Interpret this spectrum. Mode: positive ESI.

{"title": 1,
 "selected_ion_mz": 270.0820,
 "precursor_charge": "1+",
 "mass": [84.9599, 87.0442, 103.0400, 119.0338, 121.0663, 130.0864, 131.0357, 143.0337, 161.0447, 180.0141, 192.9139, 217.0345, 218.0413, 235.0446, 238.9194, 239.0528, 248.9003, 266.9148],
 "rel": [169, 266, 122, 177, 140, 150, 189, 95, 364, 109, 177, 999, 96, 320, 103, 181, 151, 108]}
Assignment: Losses from the precursor: H2O + NH3 to 235.0446. Observed at 33 s.

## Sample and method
Species: Zea mays with Bacillus subtilis
Acquired on: Q-Exactive
Preparation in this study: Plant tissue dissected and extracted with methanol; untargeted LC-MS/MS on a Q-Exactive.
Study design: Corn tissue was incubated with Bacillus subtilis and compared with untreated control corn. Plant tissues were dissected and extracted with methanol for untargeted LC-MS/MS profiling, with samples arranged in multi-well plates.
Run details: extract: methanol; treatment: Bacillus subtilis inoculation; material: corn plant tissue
Title: Corn-Bacillus Interaction V
Tags: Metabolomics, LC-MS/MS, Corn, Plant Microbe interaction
